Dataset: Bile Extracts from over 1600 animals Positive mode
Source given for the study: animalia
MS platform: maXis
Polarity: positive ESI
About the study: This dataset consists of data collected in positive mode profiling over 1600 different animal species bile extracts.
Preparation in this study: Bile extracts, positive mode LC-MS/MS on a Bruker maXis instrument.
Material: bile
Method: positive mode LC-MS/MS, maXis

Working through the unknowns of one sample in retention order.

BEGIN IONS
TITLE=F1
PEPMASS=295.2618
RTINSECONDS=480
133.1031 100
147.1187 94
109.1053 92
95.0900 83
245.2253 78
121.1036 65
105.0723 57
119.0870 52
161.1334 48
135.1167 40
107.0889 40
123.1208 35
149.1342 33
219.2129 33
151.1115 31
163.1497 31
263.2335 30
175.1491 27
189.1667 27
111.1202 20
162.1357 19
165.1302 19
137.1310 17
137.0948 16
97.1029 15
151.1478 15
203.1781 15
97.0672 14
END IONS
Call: The ion is C19H35O2+. This scan alone may not settle the call. Some main peaks are unassigned, so the spectrum may be mixed.

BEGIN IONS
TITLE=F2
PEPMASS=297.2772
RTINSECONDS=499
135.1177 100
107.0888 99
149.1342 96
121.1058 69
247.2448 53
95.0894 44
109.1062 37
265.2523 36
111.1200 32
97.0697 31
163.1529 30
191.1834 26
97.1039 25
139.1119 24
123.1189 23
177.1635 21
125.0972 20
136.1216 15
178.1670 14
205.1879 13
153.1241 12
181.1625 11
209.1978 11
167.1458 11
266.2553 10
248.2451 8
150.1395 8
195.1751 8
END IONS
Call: Ion formula probably C19H37O2+. This scan alone may not settle the call. Some main peaks are unassigned, so the spectrum may be mixed.

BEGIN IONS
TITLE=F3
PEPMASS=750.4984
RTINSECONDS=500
335.2353 100
462.2648 86 C22H41NO7P+
478.2593 55 C22H41NO8P+
460.2498 55
337.2516 50
353.2455 45
227.1438 36 C16H19O+
463.2683 26
336.2401 24
317.2238 21
319.2406 20
479.2614 19
496.2716 18
461.2520 17
208.0649 16
209.1325 13 C16H17+
126.0241 12
338.2538 12
199.1483 12 C15H19+
464.2694 11
253.1581 11
354.2491 10
352.1535 10
213.1632 7 C16H21+
378.1717 6
497.2713 6
227.1812 6 C17H23+
480.2633 5
END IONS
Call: Likely formula C40H74NO8P ([M+Na]+, ion C40H74NNaO8P+). This scan alone may not settle the call. (p = 0.76)

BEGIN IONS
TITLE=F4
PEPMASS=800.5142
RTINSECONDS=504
462.2645 100
337.2495 62
463.2681 29
227.1427 22 C16H19O+
319.2414 22
338.2533 19
126.0244 13
208.0646 12
184.0743 9
209.1326 9 C16H17+
464.2666 9
213.1654 8 C16H21+
199.1475 7 C15H19+
320.2433 6
159.1184 5
241.1938 5
352.1564 5
227.1788 4
211.1463 3
185.1342 3
228.1478 3
241.1564 3
354.1731 3
480.2725 3
229.1573 3
225.1631 3
243.1746 3
201.1633 2
END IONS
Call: Likely formula C44H76NO8P ([M+Na]+, ion C44H76NNaO8P+). Class: Glycerophospholipids. This scan alone may not settle the call. (p = 0.84)

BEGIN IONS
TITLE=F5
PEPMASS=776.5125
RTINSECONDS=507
462.2648 100 C22H41NO7P+
337.2516 65
463.2688 33
319.2393 21
227.1430 20 C16H19O+
338.2553 18
208.0637 15
126.0253 12
335.2347 10
209.1332 9 C16H17+
213.1647 8 C16H21+
464.2699 8
199.1460 8
460.2462 7
478.2605 7
227.1804 6 C17H23+
352.1600 5
320.2443 5
228.1458 5
241.1590 5 C17H21O+
148.0043 4
229.1573 4
241.1899 4
353.2460 4
773.4849 3
211.1476 3
210.1348 3
159.1194 3
END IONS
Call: A weak lead: PC 34:4, C42H76NO8P, [M+Na]+. This scan alone may not settle the call. (p = 0.67)

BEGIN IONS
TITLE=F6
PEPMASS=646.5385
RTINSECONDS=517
354.2792 100 C24H36NO+
337.2508 92 C24H33O+
643.4509 64
644.4482 47
227.1428 36 C16H19O+
387.2089 34
363.2138 33 C21H31O5+
319.2393 30 C24H31+
389.2318 28
338.2538 21
391.2416 21
209.1379 20 C9H21O5+
355.2775 19
159.1203 15
199.1464 15 C15H19+
388.2166 13
364.2143 12
227.1765 12
183.1189 11
393.1992 10
320.2449 10
362.2050 10
365.2324 10 C21H33O5+
229.1618 9
213.1599 9
173.1353 9
361.2060 9
225.1626 9 C17H21+
END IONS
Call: Ion formula probably C40H72NO5+. (p = 0.78)

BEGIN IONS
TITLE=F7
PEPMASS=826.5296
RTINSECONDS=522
462.2659 100 C29H36NO4+
337.2497 52
463.2668 27
319.2408 25
227.1437 24 C16H19O+
338.2544 16
126.0251 14
208.0635 11
209.1328 10 C16H17+
213.1636 7 C16H21+
320.2408 7 C16H34NO5+
464.2696 7
352.1581 6
199.1498 6
227.1802 6 C17H23+
354.1749 5
211.1479 4 C16H19+
248.0954 4
225.1661 4
241.1964 3
241.1596 3
223.1472 3
480.2763 3
699.4940 3
243.1767 3
824.5377 3
262.1111 2
502.2547 2
END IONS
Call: Ion formula probably C48H77NO8P+. This scan alone may not settle the call. (p = 0.71)

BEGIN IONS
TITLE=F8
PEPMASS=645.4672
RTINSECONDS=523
643.4517 100
645.4662 89 C37H66NaO7+ precursor
363.2134 56
387.2107 55 C21H32NaO5+
389.2281 29 C21H34NaO5+
289.1374 16
388.2211 13
391.2443 12
642.4391 11
364.2114 11
369.2036 8
381.2546 8
175.1114 7 C12H15O+
290.1444 7
365.2253 7
361.1970 7 C19H30NaO5+
337.2557 7 C17H37O6+
390.2175 7
362.1952 6
381.2229 6
371.2124 6
354.2740 6
315.1954 5
367.1877 5
583.4308 5
363.1202 5
353.1824 5
351.2120 5
END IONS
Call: Likely formula C37H66O7 ([M+Na]+, ion C37H66NaO7+). This scan alone may not settle the call. (p = 0.76)

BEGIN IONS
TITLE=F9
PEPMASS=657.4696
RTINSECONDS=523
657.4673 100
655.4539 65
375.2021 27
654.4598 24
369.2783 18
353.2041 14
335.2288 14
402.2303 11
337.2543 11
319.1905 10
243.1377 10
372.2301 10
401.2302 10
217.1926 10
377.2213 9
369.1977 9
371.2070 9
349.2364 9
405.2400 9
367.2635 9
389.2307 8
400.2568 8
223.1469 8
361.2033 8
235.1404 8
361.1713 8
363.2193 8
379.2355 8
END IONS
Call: Ion formula probably C38H66NaO7+. This scan alone may not settle the call.

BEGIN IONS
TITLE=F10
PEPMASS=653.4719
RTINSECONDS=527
371.2182 100
653.4681 77 C39H66NaO6+ precursor
651.4537 32
397.2312 28 C23H34NaO4+
373.2342 25
651.4019 21
372.2181 20
273.1452 20 C15H22NaO3+
363.2145 19
398.2352 17
399.2491 16
357.2103 14
361.2347 13
397.1711 12
651.5168 12
361.1968 10
369.1995 10 C21H30NaO4+
375.2605 9
375.2220 8
395.2263 8
349.2355 7
277.1824 7
165.1373 7
347.2259 7
396.2269 7
313.1672 7
374.2413 6
339.1917 6
END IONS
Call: Ion formula probably C39H66NaO6+. Another ion of the same compound would help confirm this. (p = 0.62)

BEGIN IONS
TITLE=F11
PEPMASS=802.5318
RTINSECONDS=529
462.2672 100
337.2531 63 C24H33O+
463.2676 34
319.2420 24
227.1425 19
338.2528 17
208.0644 13
126.0234 13
209.1342 9 C16H17+
799.5034 8
213.1665 7
159.1207 6
464.2589 6
184.0726 6
199.1503 6
320.2412 5 C16H34NO5+
484.2473 5
148.0094 5
223.1516 5 C10H23O5+
227.1850 5
241.1938 5
228.1877 5
462.1638 5 C21H30NNaO7P+
800.5103 4
798.4790 4
211.1478 4 C16H19+
802.5338 4 C44H78NNaO8P+ precursor
352.1609 4
END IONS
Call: Likely formula C44H78NO8P ([M+Na]+, ion C44H78NNaO8P+). Class: Glycerophospholipids. This scan alone may not settle the call. (p = 0.88)

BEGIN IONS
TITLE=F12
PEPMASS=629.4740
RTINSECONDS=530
347.2179 100
629.4738 85 C37H66NaO6+ precursor
627.4568 48
371.2142 32
348.2177 26
349.2319 24 C19H34NaO4+
373.2315 22 C21H34NaO4+
345.2017 21 C19H30NaO4+
249.1464 17
374.2368 9
353.2053 9
347.1375 8
626.4523 8
209.1162 7
372.2069 7
289.1746 7 C16H26NaO3+
319.2225 6 C18H32NaO3+
351.2404 6
375.2358 5
363.2062 5
233.1069 5
337.1999 5
273.1530 5
207.1064 4
333.1987 4
377.2575 4
317.1737 4
304.1953 4
END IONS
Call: Ion formula probably C37H66NaO6+. Another ion of the same compound would help confirm this. (p = 0.61)

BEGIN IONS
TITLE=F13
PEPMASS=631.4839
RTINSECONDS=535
349.2325 100 C19H34NaO4+
631.4875 66 C37H68NaO6+ precursor
629.4697 62
347.2193 32
350.2340 22
209.1150 20
373.2319 17 C21H34NaO4+
249.1467 14
377.2065 11
375.2469 9 C21H36NaO4+
348.2191 7
351.2333 7
628.4490 7
377.2691 6
291.2296 6
351.1950 5
331.2214 5 C19H32NaO3+
277.1718 5
369.2726 5 C23H38NaO2+
319.2279 5 C20H31O3+
569.4491 5 C35H62NaO4+ (C2H6O2 lost)
315.2240 5
567.4235 4
353.2203 4
233.1144 4
379.2266 4
372.2233 4
333.2409 3
END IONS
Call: Likely formula C37H68O6 ([M+Na]+, ion C37H68NaO6+). Class: Glycerolipids. This scan alone may not settle the call. (p = 0.86)

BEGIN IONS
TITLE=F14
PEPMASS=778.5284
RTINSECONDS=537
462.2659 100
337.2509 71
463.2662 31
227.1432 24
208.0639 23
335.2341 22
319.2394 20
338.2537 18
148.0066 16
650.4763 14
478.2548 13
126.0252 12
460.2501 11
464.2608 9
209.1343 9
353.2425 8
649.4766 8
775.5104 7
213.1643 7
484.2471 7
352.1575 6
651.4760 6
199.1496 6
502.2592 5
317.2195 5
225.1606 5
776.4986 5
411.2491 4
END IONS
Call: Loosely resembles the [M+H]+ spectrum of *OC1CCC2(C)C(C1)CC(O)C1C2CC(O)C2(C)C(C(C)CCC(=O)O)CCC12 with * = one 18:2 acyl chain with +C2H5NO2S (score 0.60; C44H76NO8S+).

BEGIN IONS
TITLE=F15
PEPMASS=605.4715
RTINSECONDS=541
605.4742 100 C35H66NaO6+ precursor
349.2315 51 C19H34NaO4+
603.4600 39
353.2095 32
347.2160 19 C19H32NaO4+
209.1141 16 C10H18NaO3+
321.2047 16
350.2369 10
375.2451 9
249.1461 8
354.2043 8
317.2119 7 C20H29O3+
325.1758 6
291.2241 6
327.1928 6
351.2369 6
603.3503 6
348.2234 6
543.4307 6
210.1217 6
331.2115 5
319.1880 4
319.2243 4
289.2157 4
315.1992 4
602.4127 4
322.1915 4
377.2637 4 C21H38NaO4+
END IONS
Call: Ion formula probably C35H66NaO6+. This scan alone may not settle the call. (p = 0.73)

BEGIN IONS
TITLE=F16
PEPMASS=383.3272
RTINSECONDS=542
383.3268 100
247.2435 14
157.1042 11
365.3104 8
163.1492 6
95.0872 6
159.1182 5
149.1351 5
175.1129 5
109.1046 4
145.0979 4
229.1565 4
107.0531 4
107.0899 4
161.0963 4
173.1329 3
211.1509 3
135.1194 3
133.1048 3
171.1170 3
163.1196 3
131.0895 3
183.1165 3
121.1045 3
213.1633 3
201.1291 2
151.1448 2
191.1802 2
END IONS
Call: The ion is C27H43O+. This scan alone may not settle the call.

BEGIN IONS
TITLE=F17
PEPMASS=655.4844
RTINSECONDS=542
655.4846 100 C39H68NaO6+ precursor
653.4720 69
363.2108 65 C19H32NaO5+
373.2314 55 C21H34NaO4+
397.2320 52 C23H34NaO4+
377.2620 42 C21H38NaO4+
371.2171 37 C21H32NaO4+
399.2521 32 C23H36NaO4+
375.2487 17
374.2351 16
375.2123 13 C20H32NaO5+
377.2073 11
398.2371 10
652.4470 10
372.2190 10
209.1054 9
378.2640 9
313.2205 9
400.2529 9
193.0871 8 C11H13O3+
401.2624 8 C23H38NaO4+
379.2744 7
259.1217 7
364.2070 7
347.2195 7
341.2453 7
339.2248 7
233.1124 6 C12H18NaO3+
END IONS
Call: Ion formula probably C39H68NaO6+. This scan alone may not settle the call. (p = 0.73)

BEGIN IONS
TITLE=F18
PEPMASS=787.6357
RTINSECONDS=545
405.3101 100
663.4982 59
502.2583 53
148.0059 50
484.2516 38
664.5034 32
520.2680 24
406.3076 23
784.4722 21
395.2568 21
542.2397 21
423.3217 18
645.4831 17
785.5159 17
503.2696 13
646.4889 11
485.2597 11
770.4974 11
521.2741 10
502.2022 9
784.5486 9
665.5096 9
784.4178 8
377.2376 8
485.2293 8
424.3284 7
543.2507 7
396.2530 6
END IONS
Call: Ion formula probably C54H84NaO2+. This scan alone may not settle the call. Some main peaks are unassigned, so the spectrum may be mixed.

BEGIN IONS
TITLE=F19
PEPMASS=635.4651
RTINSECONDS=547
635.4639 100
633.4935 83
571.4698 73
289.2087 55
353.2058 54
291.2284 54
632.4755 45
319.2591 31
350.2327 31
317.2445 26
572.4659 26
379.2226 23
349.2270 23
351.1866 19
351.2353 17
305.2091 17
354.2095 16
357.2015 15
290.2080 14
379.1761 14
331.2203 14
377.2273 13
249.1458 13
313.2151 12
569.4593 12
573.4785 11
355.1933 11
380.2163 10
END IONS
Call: Ion formula probably C39H64NaO5+. Another ion of the same compound would help confirm this.
